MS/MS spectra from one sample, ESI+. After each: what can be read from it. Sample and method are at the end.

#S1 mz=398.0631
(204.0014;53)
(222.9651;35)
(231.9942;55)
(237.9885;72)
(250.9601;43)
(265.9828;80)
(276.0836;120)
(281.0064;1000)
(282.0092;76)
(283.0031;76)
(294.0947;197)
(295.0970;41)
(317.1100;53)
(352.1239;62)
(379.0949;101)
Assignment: Tentative formulas, best first: C15H16N3O8S+, score 0.13. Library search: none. RT = 539 s

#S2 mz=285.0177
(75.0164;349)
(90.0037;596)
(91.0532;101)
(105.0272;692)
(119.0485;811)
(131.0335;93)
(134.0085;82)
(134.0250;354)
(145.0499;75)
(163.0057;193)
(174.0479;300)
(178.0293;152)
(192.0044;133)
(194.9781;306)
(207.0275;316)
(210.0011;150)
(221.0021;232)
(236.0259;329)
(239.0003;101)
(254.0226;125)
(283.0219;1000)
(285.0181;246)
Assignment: Neutral losses: CH2O2 + H2O to 221.0021. Small ions: 91.0532 C7H7+. No formula scored well. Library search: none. RT = 532 s

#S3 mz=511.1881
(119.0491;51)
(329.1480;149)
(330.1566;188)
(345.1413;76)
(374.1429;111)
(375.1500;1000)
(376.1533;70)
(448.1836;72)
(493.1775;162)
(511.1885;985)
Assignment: Neutral losses: H2O to 493.1775. Tentative formulas, best first: C27H31N2O6S+, score 0.27. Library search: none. RT = 490 s

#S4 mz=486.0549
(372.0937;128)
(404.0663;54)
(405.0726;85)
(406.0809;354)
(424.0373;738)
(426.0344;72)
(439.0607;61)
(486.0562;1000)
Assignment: Tentative formulas, best first: C14H21N3O12PS+, score 0.08. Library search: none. RT = 590 s

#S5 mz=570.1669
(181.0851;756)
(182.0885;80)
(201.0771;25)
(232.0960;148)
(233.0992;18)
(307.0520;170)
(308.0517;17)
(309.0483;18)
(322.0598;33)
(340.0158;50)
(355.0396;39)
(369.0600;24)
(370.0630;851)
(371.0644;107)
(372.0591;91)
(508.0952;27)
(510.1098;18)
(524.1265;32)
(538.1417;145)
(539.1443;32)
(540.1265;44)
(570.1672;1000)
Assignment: Neutral losses: CH4O to 538.1417. No formula scored well. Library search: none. RT = 492 s

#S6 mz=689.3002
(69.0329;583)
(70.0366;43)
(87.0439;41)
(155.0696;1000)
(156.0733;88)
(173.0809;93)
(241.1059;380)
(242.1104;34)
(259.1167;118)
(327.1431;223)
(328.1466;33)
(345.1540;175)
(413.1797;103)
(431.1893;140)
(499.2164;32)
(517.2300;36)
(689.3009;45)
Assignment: Tentatively CC1CC(=O)OC(C)CC(=O)OC(C)CC(=O)OC(C)CC(=O)OC(C)CC(=O)OC(C)CC(=O)OC(C)CC(=O)OC(C)CC(=O)O1 (C32H48O16, [M+H]+). Estimated probability 0.64. RT = 713 s.
Possible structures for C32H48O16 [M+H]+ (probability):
CC1CC(=O)OC(C)CC(=O)OC(C)CC(=O)OC(C)CC(=O)OC(C)CC(=O)OC(C)CC(=O)OC(C)CC(=O)OC(C)CC(=O)O1 0.64
none of these 0.36

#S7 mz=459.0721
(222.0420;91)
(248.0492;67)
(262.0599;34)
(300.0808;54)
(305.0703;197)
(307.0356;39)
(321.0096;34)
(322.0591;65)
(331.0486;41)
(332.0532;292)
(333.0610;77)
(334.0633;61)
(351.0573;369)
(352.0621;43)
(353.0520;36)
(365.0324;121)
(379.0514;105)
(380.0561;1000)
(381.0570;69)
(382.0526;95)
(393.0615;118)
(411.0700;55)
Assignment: Tentative formulas, best first: C14H23N2O11S2+, score 0.12. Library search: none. RT = 590 s

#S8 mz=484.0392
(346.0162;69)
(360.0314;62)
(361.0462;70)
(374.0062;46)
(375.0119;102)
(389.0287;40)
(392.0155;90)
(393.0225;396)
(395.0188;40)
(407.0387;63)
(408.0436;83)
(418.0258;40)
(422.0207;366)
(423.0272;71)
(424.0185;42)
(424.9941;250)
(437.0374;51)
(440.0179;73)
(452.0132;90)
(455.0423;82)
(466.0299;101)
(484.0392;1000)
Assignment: Likely iron adduct ion: FeC17H20N2O11+. Estimated probability 0.66. RT = 655 s

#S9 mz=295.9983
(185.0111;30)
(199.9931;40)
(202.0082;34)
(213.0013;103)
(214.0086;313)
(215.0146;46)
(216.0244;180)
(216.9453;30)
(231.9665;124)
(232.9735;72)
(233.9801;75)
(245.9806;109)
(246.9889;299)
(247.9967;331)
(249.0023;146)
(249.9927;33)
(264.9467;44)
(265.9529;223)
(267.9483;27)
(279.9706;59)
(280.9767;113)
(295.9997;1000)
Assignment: Likely iron adduct ion: FeC14H10NO3+. Estimated probability 0.80. RT = 595 s

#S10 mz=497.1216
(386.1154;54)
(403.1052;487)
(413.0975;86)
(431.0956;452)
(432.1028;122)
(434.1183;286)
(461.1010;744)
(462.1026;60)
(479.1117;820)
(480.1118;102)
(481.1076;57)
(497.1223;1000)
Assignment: Neutral losses: H2O to 479.1117, 2 H2O to 461.1010. No formula scored well. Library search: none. RT = 538 s

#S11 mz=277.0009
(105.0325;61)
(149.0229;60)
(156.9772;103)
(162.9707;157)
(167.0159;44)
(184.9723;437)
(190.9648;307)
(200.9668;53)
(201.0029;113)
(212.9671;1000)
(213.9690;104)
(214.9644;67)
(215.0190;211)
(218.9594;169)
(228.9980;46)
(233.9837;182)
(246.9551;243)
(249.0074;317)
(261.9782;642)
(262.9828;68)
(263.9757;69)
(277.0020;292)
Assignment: Reads as inorganic or metal-containing ion. Estimated probability 0.80. RT = 575 s

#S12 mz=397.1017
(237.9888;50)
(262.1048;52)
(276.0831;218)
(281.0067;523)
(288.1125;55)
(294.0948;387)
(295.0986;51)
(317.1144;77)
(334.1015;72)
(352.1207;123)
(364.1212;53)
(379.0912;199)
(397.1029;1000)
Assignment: Neutral losses: H2O to 379.0912. Tentative formulas, best first: C21H18FN2O3S+, score 0.18; C15H22N2NaO7S+, score 0.18; C12H21N4O9S+, score 0.16. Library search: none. RT = 541 s

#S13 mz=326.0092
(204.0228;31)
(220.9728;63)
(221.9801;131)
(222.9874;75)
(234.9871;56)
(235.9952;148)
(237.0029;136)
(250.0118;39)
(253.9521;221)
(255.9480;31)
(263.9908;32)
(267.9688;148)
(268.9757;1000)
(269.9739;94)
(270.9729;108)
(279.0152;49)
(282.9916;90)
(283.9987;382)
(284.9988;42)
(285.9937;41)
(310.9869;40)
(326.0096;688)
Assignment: Reads as inorganic or metal-containing ion. Estimated probability 0.80. RT = 511 s

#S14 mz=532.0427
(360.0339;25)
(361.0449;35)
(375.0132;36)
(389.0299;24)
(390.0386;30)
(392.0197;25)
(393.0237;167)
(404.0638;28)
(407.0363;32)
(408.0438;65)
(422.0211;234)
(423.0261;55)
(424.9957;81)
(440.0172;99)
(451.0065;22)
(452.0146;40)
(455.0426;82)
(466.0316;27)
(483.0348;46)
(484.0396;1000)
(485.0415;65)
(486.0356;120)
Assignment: Neutral losses: CH2O2 to 486.0356, CH4S to 484.0396. No formula scored well. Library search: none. RT = 653 s

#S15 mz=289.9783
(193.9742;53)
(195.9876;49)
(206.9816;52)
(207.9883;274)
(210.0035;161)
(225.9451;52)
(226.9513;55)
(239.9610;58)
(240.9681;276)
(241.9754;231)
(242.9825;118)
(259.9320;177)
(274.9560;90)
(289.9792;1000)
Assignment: Reads as inorganic or metal-containing ion. Estimated probability 0.80. RT = 598 s

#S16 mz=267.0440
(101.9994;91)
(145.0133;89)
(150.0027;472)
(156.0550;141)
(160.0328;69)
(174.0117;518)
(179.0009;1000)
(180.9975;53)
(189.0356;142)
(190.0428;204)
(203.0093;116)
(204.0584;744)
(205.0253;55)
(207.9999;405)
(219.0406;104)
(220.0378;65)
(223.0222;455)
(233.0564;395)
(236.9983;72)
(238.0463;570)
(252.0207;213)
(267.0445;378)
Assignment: Reads as metal adduct ion. Estimated probability 0.77. RT = 500 s

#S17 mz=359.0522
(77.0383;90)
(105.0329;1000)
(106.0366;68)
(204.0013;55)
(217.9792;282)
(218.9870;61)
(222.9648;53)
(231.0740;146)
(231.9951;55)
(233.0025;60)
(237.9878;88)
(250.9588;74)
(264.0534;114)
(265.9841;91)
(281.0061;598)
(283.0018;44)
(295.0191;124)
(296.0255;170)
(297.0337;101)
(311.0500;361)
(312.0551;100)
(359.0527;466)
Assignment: Neutral losses: C6H6 to 281.0061. Small ions: 77.0383 C6H5+. Tentative formulas, best first: C13H15N2O8S+, score 0.16. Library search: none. RT = 614 s

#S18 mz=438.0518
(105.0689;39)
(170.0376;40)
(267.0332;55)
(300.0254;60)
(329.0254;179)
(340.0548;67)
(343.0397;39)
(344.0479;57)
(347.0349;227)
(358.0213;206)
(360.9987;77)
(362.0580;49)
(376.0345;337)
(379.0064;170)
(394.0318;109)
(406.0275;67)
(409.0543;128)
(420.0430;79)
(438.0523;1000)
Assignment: Small ions: 105.0689 C8H9+. Tentative formulas, best first: C21H13FN3O5S+, score 0.20; C21H10F2N3O6+, score 0.20; C18H11F3N3O7+, score 0.20. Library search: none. RT = 616 s

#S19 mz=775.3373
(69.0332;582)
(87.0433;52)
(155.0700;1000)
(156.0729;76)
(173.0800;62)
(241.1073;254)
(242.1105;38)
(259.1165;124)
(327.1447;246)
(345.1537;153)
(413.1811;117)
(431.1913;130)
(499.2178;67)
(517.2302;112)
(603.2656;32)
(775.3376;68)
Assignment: Likely formula C36H54O18 ([M+H]+, ion C36H55O18+). Another ion of the same compound would help confirm this. Estimated probability 0.83. RT = 744 s

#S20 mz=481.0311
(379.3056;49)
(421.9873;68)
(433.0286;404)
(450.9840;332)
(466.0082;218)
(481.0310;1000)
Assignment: Neutral losses: CH4S to 433.0286. Tentative formulas, best first: C13H21O15S2+, score 0.11. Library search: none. RT = 767 s

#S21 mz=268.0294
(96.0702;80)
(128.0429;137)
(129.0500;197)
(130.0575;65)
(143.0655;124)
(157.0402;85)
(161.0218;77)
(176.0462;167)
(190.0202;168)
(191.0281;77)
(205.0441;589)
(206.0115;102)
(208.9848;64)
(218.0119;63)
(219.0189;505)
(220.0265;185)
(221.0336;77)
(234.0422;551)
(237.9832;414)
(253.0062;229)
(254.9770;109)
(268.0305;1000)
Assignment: Neutral losses: H2S to 234.0422, CH4S to 220.0265. No formula scored well. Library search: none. RT = 636 s

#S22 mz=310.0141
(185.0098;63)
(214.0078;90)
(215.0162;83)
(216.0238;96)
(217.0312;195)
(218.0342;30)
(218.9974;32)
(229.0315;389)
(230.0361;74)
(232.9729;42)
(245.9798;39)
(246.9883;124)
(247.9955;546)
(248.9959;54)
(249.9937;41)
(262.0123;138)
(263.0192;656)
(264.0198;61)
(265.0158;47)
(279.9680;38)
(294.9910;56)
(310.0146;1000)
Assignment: Likely iron adduct ion: FeC12H14O6+. Estimated probability 0.89. RT = 646 s

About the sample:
Organism or sample type: Burkholderia cenocepacia
MS platform: impact II
Preparation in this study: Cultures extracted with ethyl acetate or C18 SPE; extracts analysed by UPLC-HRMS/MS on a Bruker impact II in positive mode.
Method: positive mode, impact II
Strain: J2315
Medium: M9 minimal medium
Genotype: wild type
Extract: ethyl acetate
Data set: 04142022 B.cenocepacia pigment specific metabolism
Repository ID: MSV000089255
